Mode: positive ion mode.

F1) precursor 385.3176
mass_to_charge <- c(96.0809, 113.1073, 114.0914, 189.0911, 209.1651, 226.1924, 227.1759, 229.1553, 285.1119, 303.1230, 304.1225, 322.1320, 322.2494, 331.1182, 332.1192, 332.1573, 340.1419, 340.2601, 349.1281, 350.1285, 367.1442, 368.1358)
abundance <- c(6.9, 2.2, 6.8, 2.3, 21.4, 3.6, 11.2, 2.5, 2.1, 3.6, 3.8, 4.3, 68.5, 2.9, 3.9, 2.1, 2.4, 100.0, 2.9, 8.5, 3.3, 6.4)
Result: Formula candidates: C20H41N4O3+ 0.43. Losses from the precursor: C2H7N to 340.2601. Low-mass fragments fit 114.0914 C6H12NO+, 96.0809 C6H10N+. Retention time: 3.6 min.

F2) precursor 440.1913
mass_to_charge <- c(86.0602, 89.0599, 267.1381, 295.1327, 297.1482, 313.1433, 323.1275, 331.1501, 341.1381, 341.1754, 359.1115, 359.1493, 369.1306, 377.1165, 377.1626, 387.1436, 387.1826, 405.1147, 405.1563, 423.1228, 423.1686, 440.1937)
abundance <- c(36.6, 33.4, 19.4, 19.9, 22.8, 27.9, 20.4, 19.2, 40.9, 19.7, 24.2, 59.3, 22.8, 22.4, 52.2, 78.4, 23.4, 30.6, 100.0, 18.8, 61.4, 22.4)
label <- c(NA, "C4H9O2+", "C18H19O2+", "C19H19O3+", "C19H21O3+", "C19H21O4+", "C20H19O4+", NA, "C20H21O5+ loss of CH9NO4", NA, NA, "C20H23O6+ loss of CH7NO3", NA, NA, NA, "C21H23O7+ loss of 2 H2O + NH3", NA, NA, NA, NA, NA, "precursor")
Result: Ion formula C21H30NO9+; adduct and structure open. Confidence 1.00. Retention time: 4.7 min.

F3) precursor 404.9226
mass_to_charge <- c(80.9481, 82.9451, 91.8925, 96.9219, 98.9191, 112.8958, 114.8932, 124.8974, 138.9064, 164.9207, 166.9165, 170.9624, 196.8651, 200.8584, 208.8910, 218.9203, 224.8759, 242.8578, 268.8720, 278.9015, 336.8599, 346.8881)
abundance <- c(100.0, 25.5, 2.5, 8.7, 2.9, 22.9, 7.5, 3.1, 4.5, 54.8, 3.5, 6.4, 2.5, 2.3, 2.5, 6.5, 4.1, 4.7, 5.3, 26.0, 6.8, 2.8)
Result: Likely inorganic or metal-containing ion. Confidence 0.80. Retention time: 0.6 min.

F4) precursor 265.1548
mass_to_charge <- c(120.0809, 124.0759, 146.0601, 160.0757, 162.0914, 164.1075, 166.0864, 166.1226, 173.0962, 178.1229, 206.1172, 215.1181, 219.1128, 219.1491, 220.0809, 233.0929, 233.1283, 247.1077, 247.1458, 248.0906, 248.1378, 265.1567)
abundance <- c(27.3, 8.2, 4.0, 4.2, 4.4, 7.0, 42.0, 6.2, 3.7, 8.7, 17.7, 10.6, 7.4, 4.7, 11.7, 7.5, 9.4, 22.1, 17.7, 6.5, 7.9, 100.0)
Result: Losses from the precursor: CH4O to 233.1283, CH2O2 to 219.1491, C2H6O to 219.1128. Low-mass fragments fit 166.1226 C10H16NO+, 166.0864 C9H12NO2+, 164.1075 C10H14NO+, 124.0759 C7H10NO+, 120.0809 C8H10N+. Possible markers: 120.0809 (phenylalanine immonium). Retention time: 3.1 min.

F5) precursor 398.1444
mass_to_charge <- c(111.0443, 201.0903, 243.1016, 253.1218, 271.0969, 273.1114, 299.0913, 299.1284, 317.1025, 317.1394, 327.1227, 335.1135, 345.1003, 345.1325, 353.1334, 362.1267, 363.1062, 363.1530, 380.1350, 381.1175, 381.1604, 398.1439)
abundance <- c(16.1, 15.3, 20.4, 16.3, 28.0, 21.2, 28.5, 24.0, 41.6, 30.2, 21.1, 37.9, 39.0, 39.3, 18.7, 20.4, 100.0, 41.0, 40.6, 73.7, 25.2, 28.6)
label <- c("C6H7O2+", "C13H13O2+", "C15H15O3+", "C17H17O2+", "C16H15O4+", NA, "C17H15O5+ loss of CH9NO4", NA, "C17H17O6+ loss of CH7NO3", NA, NA, "C17H19O7+ loss of CH5NO2", NA, NA, NA, NA, NA, NA, "C18H22NO8+ loss of H2O", "C18H21O9+ loss of NH3", NA, "precursor")
Result: Ion formula C18H24NO9+; adduct and structure open. Confidence 0.95. Retention time: 2.9 min.

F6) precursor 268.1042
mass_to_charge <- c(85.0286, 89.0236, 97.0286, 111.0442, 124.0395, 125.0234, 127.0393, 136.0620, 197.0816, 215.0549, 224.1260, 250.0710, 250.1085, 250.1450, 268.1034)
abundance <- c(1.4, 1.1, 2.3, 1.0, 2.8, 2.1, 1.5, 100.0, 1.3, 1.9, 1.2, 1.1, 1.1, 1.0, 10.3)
label <- c(NA, NA, NA, NA, NA, NA, NA, "C5H6N5+ protonated adenine", NA, NA, NA, NA, NA, NA, "precursor")
Result: Likely Adenosine, Nc1ncnc2c1ncn2C1OC(CO)C(O)C1O (C10H13N5O4, [M+H]+). Confidence 0.80. Retention time: 0.9 min.
Chance of each structure for C10H13N5O4 [M+H]+: Adenosine, Nc1ncnc2c1ncn2C1OC(CO)C(O)C1O: 0.80 | none of these: 0.20

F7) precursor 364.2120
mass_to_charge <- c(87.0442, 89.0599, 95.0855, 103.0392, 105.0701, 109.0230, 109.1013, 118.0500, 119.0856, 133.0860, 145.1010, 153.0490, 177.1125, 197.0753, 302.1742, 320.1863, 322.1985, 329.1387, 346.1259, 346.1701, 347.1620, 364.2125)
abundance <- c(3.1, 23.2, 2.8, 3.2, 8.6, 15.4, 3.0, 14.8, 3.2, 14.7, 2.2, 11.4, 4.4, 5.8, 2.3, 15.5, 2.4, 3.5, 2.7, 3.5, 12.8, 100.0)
label <- c("C4H7O2+", NA, "C7H11+", "C4H7O3+", "C8H9+", NA, "C8H13+", "C4H8NO3+", "C9H11+", NA, "C11H13+", NA, NA, NA, NA, "C18H26NO4+ loss of C2H4O", NA, NA, NA, NA, NA, "precursor")
Result: Best ion formula, uncertain: C20H30NO5+. Confidence 0.87. Retention time: 4.7 min.

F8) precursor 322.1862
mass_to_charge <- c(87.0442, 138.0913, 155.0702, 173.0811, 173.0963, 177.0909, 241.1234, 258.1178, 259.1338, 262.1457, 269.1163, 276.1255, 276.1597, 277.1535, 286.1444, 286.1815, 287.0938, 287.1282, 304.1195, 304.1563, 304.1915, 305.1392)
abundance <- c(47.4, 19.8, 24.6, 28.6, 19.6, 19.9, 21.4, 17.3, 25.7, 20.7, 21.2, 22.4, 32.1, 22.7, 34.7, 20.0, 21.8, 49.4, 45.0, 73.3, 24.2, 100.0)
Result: Low-mass fragments fit 173.0811 C8H13O4+, 87.0442 C4H7O2+. Retention time: 4.9 min.

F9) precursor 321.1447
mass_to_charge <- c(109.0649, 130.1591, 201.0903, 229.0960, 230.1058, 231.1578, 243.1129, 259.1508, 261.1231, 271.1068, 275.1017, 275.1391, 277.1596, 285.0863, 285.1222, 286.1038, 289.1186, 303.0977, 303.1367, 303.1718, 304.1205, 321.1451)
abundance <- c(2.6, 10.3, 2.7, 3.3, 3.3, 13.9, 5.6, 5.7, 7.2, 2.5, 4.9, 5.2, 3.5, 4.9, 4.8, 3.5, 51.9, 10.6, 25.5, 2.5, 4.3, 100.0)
label <- c("C7H9O+", NA, "C13H13O2+", NA, NA, NA, "C14H15N2O2+ loss of C2H6O3", NA, "C14H17N2O3+ loss of C2H4O2", NA, NA, "C15H19N2O3+ loss of CH2O2", NA, NA, NA, NA, "C15H17N2O4+ loss of CH4O", NA, NA, NA, NA, "precursor")
Result: Ion formula C16H21N2O5+; adduct and structure open. This scan alone may not settle the call. Confidence 0.97. Retention time: 2.7 min.

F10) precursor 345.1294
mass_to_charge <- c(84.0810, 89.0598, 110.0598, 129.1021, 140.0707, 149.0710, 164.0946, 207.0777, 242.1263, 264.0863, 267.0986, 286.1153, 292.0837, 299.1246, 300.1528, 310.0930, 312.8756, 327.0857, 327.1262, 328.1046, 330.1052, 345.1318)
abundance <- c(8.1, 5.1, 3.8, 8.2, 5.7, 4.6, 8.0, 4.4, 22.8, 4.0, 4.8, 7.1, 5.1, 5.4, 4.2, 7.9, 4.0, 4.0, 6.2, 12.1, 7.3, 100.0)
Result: Losses from the precursor: H2O + NH3 to 310.0930, CH2O2 to 299.1246. Low-mass fragments fit 140.0707 C7H10NO2+, 129.1021 C6H13N2O+, 110.0598 C6H8NO+, 89.0598 C4H9O2+, 84.0810 C5H10N+. Possible markers: 89.0598 (polyethylene glycol unit), 84.0810 (lysine or pipecolate immonium). Retention time: 1.0 min.

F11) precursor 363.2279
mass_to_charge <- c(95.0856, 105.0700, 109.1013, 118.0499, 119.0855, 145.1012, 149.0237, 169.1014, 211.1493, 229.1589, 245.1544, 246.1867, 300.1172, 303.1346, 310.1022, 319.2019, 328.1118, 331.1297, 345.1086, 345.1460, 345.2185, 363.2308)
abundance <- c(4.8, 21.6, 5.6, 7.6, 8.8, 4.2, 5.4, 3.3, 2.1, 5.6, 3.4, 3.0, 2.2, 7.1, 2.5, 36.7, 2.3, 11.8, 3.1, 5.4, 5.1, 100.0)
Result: Losses from the precursor: H2O to 345.2185. Low-mass fragments fit 169.1014 C13H13+, 145.1012 C11H13+, 119.0855 C9H11+, 118.0499 C4H8NO3+, 109.1013 C8H13+, 105.0700 C8H9+, 95.0856 C7H11+. Retention time: 2.9 min.

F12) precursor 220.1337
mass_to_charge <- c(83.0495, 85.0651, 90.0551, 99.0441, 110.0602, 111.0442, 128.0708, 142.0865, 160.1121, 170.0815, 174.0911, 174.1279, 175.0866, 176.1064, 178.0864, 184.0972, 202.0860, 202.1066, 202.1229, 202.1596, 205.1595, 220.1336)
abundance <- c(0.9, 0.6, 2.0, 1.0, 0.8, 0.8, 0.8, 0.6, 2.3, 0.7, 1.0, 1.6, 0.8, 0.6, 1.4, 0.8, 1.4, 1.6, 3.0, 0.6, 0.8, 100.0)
label <- c("C5H7O+", "C5H9O+", "C3H8NO2+", "C5H7O2+", "C6H8NO+", "C6H7O2+", "C6H10NO2+ loss of C7H8", "C7H12NO2+ loss of C6H6", "C11H14N+ loss of C2H4O2", NA, "C11H12NO+ loss of C2H6O", "C12H16N+ loss of CH2O2", NA, "C11H14NO+ loss of C2H4O", "C10H12NO2+ loss of C3H6", NA, NA, NA, "C13H16NO+ loss of H2O", NA, NA, "precursor")
Result: Best ion formula, uncertain: C13H18NO2+. Confidence 0.81. Retention time: 0.7 min.

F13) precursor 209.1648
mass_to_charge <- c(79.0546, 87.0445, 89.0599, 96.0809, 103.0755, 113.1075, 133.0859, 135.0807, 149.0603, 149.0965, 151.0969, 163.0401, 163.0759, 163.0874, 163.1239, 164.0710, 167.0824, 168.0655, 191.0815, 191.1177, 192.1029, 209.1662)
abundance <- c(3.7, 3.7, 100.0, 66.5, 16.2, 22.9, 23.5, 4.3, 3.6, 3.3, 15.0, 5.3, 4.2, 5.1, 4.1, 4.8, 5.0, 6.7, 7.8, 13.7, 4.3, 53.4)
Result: Ion formula C12H21N2O+; adduct and structure open. Another ion of the same compound would help confirm this. Retention time: 2.4 min.

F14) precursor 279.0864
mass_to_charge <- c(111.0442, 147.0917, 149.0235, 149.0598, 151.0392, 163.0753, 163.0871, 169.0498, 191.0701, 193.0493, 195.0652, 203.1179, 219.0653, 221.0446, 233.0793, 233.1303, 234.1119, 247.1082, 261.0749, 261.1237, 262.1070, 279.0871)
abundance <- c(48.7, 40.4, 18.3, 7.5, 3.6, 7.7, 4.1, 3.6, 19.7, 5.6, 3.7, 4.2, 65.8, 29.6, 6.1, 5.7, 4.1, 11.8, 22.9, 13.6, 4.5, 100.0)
label <- c("C6H7O2+", NA, "C8H5O3+", "C9H9O2+", "C8H7O3+", "C10H11O2+", NA, "C8H9O4+", "C11H11O3+ loss of C3H4O3", "C10H9O4+ loss of C4H6O2", "C10H11O4+ loss of C4H4O2", NA, "C12H11O4+ loss of C2H4O2", "C11H9O5+ loss of C3H6O", NA, NA, NA, NA, NA, NA, NA, "precursor")
Result: Best ion formula, uncertain: C14H15O6+. Confidence 0.75. Retention time: 2.9 min.

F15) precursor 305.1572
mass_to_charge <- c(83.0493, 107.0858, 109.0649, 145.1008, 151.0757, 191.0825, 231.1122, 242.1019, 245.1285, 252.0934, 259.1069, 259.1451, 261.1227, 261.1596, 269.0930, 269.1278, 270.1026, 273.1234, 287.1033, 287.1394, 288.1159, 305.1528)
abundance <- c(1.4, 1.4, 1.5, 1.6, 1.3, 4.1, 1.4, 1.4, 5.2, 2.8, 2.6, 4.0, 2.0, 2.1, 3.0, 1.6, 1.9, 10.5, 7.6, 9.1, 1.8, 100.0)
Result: Low-mass fragments fit 151.0757 C9H11O2+, 109.0649 C7H9O+, 107.0858 C8H11+, 83.0493 C5H7O+. Retention time: 2.9 min.

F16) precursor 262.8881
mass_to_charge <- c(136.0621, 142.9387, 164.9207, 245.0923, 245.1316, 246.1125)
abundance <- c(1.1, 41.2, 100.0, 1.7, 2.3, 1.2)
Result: Likely inorganic or metal-containing ion. Confidence 0.80. Retention time: 0.8 min.

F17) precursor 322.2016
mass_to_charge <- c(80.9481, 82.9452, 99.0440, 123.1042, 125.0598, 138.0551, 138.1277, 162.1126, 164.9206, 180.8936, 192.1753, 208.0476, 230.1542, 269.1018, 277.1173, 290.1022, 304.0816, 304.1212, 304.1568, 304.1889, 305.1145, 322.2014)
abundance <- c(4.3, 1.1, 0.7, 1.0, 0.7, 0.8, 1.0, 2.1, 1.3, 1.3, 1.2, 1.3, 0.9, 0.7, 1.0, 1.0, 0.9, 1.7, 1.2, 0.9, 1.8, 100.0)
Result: Best ion formula, uncertain: C18H28NO4+. This scan alone may not settle the call. Retention time: 0.7 min.

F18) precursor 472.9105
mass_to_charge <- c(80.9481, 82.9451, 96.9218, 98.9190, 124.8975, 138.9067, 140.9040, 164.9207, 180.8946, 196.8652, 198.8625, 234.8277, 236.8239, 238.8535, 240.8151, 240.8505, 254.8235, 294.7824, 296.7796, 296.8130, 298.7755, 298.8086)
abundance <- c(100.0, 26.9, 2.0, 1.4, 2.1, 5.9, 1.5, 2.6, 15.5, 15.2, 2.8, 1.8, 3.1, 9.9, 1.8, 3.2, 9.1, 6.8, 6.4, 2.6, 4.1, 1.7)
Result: Likely inorganic or metal-containing ion. Confidence 0.80. Retention time: 0.6 min.

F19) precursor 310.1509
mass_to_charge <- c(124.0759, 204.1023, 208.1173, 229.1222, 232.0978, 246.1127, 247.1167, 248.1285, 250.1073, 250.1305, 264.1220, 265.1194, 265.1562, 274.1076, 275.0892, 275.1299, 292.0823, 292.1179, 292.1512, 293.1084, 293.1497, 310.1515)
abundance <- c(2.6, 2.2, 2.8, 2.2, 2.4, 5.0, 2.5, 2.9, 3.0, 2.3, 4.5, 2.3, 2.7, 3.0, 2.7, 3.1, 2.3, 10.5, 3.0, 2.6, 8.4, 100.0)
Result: Losses from the precursor: C2H4O2 to 250.1305. Low-mass fragments fit 124.0759 C7H10NO+. Retention time: 3.7 min.

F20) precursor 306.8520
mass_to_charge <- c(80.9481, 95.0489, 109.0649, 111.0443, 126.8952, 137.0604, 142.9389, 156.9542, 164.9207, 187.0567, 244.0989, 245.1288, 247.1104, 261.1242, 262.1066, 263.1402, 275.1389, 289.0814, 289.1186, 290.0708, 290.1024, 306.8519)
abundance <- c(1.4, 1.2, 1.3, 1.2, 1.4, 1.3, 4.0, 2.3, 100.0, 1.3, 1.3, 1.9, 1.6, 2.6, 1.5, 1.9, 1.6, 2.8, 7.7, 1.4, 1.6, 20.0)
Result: Likely inorganic or metal-containing ion. Confidence 0.80. Retention time: 0.8 min.

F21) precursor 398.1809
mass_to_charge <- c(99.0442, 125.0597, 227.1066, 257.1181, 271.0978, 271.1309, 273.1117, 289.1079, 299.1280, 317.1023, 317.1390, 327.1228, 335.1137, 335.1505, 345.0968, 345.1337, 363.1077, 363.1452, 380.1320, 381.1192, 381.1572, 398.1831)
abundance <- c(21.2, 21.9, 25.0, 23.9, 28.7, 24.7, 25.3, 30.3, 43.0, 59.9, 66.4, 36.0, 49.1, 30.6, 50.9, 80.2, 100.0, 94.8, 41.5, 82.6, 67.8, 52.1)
label <- c("C5H7O2+", "C7H9O2+", NA, "C16H17O3+", NA, NA, "C16H17O4+", "C16H17O5+", "C18H19O4+ loss of CH9NO4", "C17H17O6+ loss of C2H11NO2", "C18H21O5+ loss of CH7NO3", "C19H19O5+ loss of H9NO3", "C17H19O7+ loss of C2H9NO", NA, NA, "C19H21O6+ loss of 2 H2O + NH3", NA, "C19H23O7+ loss of H2O + NH3", NA, NA, NA, "precursor")
Result: Likely formula C19H24O8 ([M+NH4]+, ion C19H28NO8+). Confidence 0.96. Retention time: 3.5 min.

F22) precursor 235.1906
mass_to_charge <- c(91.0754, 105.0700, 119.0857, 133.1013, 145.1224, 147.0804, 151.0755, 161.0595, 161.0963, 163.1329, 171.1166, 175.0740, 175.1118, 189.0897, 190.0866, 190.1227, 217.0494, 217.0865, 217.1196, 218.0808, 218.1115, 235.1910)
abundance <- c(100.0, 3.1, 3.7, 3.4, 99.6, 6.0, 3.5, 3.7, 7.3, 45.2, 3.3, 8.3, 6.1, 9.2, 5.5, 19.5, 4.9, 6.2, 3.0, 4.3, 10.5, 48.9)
label <- c("C4H11O2+", NA, NA, NA, "C8H17O2+ loss of C4H10O2", NA, NA, NA, NA, "C8H19O3+ loss of C4H8O", NA, NA, NA, NA, NA, NA, NA, NA, NA, NA, NA, "precursor")
Result: Likely formula C12H26O4 ([M+H]+, ion C12H27O4+). Confidence 0.83. Retention time: 4.6 min.

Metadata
Source given for the study: Ocean Environmental Samples
MS platform: Q Exactive
Study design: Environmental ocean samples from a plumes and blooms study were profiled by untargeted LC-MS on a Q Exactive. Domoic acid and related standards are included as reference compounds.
Method: Q Exactive LC-MS
Data set: 220420 PlumesBlooms EnvMetabOrbi
